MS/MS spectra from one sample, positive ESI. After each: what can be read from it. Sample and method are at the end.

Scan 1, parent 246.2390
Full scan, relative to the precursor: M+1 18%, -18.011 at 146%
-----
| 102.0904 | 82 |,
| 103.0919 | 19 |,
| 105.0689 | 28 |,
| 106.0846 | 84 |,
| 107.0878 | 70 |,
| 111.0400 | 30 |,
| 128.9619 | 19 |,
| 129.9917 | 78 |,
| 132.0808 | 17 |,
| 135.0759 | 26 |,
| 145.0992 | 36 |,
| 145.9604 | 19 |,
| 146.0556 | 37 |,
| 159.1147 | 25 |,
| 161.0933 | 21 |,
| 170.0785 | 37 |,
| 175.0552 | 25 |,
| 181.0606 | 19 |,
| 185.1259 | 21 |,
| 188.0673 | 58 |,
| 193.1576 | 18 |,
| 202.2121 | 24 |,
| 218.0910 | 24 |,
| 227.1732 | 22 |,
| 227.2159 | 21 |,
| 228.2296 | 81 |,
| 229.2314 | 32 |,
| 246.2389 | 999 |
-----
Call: No annotation. RT = 415 s CE 17.

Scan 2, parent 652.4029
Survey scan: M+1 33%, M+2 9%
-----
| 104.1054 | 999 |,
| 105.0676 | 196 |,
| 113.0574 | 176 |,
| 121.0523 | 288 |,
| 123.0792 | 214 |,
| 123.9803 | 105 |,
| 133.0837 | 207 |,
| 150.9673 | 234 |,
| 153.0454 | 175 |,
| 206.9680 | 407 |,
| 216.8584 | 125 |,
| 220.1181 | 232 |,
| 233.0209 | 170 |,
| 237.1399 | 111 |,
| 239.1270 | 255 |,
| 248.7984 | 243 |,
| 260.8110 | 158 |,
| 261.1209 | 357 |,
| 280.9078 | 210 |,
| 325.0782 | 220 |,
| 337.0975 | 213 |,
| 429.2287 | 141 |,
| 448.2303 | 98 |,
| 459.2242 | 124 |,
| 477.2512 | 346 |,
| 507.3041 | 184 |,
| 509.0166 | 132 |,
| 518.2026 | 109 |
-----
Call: Tentative composition C28H62NO15+. This scan alone may not settle the call. RT = 446 s CE 50.

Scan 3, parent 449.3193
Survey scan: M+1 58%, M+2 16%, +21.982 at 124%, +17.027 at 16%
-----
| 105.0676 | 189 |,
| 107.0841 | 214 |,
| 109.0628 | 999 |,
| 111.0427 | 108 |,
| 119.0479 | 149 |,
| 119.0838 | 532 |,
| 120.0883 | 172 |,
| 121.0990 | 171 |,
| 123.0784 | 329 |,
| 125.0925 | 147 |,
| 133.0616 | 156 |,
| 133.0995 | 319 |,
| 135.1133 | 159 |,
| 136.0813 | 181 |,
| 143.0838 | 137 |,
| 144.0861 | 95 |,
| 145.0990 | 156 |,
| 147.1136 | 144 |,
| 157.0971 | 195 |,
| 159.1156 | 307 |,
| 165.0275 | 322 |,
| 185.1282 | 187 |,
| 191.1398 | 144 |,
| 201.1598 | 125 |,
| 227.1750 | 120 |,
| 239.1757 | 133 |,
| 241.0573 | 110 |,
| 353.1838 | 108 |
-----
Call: Low-mass fragments fit 159.1156 C12H15+, 143.0838 C11H11+, 133.0995 C10H13+, 119.0838 C9H11+, 107.0841 C8H11+. RT = 465 s CE 33.

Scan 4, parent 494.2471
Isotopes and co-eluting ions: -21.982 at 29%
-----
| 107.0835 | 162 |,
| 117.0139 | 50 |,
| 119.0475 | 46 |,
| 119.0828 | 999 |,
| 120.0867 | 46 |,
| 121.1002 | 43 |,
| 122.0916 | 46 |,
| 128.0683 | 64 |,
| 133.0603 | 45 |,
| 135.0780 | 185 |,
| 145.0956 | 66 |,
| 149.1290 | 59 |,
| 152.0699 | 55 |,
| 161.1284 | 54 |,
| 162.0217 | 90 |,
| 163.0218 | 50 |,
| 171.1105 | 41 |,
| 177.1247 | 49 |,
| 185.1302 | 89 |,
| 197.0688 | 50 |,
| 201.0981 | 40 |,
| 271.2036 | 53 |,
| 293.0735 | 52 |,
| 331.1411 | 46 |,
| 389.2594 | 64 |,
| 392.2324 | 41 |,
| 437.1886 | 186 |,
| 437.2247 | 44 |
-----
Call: Low-mass fragments fit 152.0699 C8H10NO2+, 145.0956 C6H13N2O2+. RT = 400 s CE 37.

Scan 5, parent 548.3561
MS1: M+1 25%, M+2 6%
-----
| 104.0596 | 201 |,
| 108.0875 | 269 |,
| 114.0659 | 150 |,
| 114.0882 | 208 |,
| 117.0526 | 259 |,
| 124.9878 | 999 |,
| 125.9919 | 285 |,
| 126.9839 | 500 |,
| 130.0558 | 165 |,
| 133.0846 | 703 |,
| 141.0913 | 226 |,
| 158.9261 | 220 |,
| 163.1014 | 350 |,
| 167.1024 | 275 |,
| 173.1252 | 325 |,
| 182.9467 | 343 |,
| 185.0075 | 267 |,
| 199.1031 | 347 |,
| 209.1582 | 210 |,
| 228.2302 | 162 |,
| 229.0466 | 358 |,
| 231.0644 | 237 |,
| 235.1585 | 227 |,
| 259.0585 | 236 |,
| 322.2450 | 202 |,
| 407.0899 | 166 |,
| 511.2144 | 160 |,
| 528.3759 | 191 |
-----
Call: Not annotated. RT = 406 s CE 41.4.

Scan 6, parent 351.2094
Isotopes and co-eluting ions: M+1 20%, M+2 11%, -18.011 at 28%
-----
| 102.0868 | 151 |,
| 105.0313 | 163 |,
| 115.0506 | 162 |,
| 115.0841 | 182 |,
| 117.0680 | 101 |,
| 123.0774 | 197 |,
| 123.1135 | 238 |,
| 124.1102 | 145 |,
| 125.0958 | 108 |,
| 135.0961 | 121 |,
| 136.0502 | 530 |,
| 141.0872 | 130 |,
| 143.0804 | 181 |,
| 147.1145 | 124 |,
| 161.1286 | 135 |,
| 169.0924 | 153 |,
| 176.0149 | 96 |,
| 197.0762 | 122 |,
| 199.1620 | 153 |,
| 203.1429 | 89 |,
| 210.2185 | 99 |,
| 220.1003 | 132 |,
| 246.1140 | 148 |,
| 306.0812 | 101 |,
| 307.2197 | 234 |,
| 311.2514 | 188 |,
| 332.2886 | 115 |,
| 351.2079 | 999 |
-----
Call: Precursor loses CO2 to 307.2197. Low-mass fragments fit 143.0804 C6H11N2O2+, 125.0958 C8H13O+, 124.1102 C8H14N+, 117.0680 C9H9+. RT = 436 s CE 26.

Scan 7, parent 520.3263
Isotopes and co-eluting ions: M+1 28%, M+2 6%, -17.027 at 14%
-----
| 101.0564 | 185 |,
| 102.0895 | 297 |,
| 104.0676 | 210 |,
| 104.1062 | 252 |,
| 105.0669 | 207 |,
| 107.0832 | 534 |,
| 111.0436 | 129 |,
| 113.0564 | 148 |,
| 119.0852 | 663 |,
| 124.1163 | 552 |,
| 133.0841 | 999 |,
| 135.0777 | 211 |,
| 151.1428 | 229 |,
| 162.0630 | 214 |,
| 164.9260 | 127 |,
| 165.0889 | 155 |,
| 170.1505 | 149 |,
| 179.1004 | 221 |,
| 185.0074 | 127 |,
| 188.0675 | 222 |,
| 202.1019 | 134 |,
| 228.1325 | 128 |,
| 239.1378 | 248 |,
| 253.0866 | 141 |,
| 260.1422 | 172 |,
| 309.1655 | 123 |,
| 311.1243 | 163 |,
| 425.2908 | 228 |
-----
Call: Tentative composition C22H50NO12+. This scan alone may not settle the call. RT = 412 s CE 39.

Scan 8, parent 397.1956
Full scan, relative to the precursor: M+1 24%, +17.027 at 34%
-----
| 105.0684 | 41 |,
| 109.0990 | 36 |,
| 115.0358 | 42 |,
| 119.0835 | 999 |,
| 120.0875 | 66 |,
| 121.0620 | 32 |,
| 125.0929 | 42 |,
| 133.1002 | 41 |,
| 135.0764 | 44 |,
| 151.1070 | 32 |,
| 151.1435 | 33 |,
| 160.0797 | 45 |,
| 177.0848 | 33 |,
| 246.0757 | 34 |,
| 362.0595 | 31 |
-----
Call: The ion is C24H29O5+. This scan alone may not settle the call. Some main peaks are unassigned, so the spectrum may be mixed. RT = 407 s CE 29.

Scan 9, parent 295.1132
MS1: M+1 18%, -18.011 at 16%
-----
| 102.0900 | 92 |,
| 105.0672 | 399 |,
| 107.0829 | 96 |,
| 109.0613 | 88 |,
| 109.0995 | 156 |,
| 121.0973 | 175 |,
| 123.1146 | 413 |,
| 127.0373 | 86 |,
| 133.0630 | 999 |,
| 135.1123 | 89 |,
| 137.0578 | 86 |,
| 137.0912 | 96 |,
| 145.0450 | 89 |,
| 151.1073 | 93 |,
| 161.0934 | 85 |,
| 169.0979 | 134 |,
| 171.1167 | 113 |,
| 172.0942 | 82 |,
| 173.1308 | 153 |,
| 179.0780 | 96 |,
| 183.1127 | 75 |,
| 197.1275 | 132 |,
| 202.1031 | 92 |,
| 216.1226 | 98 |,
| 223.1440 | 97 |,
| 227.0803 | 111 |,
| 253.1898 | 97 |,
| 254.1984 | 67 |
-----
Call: Low-mass fragments fit 109.0995 C8H13+. RT = 415 s CE 21.

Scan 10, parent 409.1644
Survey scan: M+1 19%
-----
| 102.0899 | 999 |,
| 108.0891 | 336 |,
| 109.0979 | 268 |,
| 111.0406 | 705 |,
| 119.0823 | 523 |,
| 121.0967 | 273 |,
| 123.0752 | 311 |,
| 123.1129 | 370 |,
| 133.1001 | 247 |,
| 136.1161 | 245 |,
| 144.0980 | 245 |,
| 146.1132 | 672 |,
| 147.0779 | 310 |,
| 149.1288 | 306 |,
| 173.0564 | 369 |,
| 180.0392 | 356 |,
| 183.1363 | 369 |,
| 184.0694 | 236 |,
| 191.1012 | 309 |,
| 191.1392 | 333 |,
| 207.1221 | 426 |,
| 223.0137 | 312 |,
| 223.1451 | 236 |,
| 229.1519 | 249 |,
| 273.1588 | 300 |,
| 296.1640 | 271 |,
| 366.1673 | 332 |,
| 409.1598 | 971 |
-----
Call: Low-mass fragments fit 133.1001 C10H13+. RT = 416 s CE 30.

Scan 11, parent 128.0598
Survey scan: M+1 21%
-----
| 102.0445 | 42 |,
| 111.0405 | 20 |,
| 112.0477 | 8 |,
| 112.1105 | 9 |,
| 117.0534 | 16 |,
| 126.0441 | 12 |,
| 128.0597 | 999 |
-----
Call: No annotation. RT = 434 s CE 8.

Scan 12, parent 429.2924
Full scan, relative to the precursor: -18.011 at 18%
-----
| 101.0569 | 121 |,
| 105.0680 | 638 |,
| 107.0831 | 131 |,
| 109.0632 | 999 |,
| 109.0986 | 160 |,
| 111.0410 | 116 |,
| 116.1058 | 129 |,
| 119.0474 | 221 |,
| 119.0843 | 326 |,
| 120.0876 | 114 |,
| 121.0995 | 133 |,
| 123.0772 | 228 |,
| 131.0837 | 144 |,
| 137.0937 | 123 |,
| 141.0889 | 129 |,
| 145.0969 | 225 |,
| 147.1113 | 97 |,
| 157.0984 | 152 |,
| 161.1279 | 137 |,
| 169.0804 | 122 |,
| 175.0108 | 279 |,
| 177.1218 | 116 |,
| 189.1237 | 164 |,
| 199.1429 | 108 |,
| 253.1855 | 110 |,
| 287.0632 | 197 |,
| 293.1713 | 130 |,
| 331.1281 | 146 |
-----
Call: Low-mass fragments fit 147.1113 C6H15N2O2+, 131.0837 C10H11+, 121.0995 C9H13+, 119.0843 C9H11+. RT = 475 s CE 32.

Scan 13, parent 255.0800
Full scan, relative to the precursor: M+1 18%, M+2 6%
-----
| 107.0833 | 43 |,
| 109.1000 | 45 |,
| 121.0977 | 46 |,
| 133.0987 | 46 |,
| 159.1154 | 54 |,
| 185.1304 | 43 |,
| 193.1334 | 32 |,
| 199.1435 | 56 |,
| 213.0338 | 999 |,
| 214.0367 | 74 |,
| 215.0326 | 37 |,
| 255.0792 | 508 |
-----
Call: Precursor loses C3H6 to 213.0338. RT = 469 s CE 18.

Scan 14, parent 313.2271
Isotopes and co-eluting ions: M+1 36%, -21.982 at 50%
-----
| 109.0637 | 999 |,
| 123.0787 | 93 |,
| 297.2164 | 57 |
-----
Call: Unknown. RT = 455 s CE 23.

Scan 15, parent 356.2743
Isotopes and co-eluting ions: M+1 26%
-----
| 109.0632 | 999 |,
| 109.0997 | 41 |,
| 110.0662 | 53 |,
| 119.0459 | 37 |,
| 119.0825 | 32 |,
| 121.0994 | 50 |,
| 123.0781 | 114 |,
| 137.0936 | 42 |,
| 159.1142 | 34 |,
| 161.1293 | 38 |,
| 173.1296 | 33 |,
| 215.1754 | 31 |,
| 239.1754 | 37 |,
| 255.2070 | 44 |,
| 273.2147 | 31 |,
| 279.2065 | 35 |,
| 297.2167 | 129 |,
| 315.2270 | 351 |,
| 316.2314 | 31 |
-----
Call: Tentative composition C18H39NNaO4+. Another ion of the same compound would help confirm this. RT = 446 s CE 26.
Peaks: 109.0632 C7H9O+; 109.0997 C8H13+; 121.0994 C9H13+

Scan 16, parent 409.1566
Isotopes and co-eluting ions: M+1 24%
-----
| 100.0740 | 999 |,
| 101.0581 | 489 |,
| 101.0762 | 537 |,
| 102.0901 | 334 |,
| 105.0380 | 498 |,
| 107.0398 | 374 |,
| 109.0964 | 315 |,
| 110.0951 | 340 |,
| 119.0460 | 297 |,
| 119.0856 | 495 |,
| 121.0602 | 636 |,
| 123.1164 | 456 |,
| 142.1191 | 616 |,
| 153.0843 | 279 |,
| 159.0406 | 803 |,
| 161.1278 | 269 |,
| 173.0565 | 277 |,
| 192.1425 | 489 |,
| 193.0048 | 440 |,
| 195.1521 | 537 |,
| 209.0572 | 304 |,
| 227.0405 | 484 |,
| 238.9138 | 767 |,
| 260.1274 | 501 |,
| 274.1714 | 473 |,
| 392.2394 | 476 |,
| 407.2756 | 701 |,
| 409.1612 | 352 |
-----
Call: Low-mass fragments fit 123.1164 C9H15+, 110.0951 C7H12N+. RT = 435 s CE 30.

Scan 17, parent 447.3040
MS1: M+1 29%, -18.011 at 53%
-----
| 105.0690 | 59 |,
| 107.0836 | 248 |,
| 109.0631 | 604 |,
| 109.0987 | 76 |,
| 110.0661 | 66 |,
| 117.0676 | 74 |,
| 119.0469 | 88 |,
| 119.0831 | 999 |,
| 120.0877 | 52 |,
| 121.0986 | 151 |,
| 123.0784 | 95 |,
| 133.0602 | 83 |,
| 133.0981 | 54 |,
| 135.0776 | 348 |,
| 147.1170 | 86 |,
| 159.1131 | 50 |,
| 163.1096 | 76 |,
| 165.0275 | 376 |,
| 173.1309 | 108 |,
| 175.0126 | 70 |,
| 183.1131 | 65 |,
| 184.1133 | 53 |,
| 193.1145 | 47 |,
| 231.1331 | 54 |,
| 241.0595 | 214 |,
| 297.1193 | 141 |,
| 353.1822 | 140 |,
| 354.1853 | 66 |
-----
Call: Low-mass fragments fit 173.1309 C13H17+, 105.0690 C8H9+. RT = 474 s CE 33.

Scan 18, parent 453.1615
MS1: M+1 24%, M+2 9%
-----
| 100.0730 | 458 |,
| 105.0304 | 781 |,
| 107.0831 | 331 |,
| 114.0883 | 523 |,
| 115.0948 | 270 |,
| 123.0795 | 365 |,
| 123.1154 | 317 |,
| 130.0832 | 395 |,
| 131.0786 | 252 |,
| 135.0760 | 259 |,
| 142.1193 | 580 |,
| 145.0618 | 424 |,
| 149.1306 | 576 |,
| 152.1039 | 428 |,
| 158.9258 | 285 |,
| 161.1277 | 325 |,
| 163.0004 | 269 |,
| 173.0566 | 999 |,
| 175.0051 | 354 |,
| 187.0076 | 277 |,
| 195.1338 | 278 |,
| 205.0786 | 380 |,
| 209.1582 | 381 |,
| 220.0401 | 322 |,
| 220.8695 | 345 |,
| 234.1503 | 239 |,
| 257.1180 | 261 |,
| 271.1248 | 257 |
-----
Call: Low-mass fragments fit 149.1306 C11H17+, 123.1154 C9H15+. RT = 425 s CE 34.

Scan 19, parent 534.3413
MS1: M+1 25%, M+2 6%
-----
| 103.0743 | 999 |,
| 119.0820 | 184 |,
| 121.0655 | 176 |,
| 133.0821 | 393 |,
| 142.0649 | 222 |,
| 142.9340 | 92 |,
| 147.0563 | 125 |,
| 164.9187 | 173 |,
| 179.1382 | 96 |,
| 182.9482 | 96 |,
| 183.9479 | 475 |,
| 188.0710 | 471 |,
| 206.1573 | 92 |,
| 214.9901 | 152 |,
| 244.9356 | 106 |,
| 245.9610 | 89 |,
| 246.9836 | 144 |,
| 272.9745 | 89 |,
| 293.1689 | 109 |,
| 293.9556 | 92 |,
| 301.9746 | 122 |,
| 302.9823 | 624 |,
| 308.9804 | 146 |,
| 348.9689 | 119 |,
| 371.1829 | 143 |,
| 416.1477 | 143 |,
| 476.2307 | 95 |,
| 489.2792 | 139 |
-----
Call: Low-mass fragments fit 142.0649 C10H8N+. RT = 433 s CE 40.

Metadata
Source: Homo sapiens
Mass spectrometer: Agilent 6550 QTOF
Clinical group: unexplained infertility
Material: follicular fluid
Method: RPLC positive mode
Sample: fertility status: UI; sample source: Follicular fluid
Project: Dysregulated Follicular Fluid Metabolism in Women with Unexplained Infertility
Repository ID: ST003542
